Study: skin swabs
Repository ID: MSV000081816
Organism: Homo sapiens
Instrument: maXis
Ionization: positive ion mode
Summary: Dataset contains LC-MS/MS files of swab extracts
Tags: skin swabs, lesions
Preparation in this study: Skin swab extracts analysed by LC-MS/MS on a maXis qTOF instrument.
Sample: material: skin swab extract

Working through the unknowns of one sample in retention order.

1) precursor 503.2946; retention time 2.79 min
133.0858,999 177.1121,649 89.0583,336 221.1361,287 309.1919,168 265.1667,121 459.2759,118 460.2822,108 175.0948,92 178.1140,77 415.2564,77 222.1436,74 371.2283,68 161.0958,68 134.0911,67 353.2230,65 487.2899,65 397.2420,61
Small ions: 89.0583 C4H9O2+.

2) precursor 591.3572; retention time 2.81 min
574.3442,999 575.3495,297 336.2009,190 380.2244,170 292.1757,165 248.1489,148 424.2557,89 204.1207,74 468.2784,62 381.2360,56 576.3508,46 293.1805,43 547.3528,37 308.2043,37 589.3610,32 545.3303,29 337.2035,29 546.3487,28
Tentative composition C26H55O14+. A better scan would help confirm this. Some main peaks are unassigned, so the spectrum may be mixed.

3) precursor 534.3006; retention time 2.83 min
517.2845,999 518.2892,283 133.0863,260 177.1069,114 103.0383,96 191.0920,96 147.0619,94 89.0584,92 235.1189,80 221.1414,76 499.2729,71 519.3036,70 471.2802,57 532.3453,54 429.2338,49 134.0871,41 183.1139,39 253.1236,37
Small ions: 103.0383 C4H7O3+, 89.0584 C4H9O2+.

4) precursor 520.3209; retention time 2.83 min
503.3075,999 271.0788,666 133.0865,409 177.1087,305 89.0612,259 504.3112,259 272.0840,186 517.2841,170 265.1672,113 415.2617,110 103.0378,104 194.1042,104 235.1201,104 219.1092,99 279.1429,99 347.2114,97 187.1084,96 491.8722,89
Small ions: 103.0378 C4H7O3+, 89.0612 C4H9O2+.

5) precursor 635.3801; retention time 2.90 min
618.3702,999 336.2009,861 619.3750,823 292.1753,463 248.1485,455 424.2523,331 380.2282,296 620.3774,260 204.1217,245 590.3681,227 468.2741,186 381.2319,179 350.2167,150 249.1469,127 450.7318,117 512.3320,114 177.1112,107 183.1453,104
Tentative composition C28H59O15+. A better scan would help confirm this. Some main peaks are unassigned, so the spectrum may be mixed.

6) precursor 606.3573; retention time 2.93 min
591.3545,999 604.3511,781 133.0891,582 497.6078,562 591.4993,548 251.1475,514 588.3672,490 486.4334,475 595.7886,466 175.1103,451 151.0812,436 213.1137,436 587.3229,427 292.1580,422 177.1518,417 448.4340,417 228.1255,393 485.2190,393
Tentative composition C26H54NO14+. What was isolated is the M+2 isotope of that ion.

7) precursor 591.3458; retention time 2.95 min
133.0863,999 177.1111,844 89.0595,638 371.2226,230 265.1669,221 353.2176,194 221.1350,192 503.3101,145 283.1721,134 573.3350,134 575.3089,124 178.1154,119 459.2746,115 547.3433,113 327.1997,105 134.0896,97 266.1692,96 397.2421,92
Mass differences fit H2O to 573.3350. Small ions: 89.0595 C4H9O2+.

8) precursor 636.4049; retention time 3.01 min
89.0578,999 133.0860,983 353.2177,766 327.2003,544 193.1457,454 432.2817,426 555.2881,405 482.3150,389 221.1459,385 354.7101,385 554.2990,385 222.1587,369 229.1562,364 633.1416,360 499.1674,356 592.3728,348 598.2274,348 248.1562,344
Small ions: 89.0578 C4H9O2+. Candidate ion formulas, none certain: C35H59NO7P+ (73% of fragment height).

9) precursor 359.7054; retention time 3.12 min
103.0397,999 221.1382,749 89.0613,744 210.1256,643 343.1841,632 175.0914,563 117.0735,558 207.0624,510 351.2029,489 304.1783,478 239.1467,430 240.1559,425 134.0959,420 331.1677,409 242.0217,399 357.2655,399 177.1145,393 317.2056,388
Small ions: 89.0613 C4H9O2+.

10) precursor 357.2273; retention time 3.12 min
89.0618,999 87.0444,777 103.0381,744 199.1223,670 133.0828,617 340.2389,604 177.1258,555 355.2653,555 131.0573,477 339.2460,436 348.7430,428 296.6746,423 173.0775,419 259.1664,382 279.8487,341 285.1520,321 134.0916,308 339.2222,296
Small ions: 103.0381 C4H7O3+, 87.0444 C4H7O2+.

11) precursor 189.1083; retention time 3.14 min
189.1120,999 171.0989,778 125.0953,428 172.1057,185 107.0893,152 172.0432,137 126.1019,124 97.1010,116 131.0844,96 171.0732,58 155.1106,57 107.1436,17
Mass differences fit H2O to 171.0989.

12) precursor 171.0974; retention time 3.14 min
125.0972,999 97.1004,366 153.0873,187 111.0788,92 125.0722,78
Mass differences fit H2O to 153.0873.

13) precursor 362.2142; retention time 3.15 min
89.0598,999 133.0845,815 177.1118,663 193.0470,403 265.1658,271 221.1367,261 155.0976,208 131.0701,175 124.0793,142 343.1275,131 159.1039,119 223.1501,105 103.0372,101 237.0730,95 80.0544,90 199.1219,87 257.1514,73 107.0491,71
Small ions: 103.0372 C4H7O3+, 89.0598 C4H9O2+.

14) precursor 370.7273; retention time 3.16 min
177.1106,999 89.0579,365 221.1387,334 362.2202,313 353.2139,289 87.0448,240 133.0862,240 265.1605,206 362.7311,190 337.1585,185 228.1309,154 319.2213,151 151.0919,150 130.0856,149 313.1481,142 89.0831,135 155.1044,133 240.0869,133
Small ions: 89.0579 C4H9O2+, 87.0448 C4H7O2+.

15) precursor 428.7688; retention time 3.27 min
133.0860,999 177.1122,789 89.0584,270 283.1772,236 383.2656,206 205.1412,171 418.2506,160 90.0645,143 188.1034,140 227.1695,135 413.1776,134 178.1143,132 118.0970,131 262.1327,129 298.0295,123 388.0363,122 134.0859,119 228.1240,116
Small ions: 118.0970 C4H12N3O+, 89.0584 C4H9O2+.
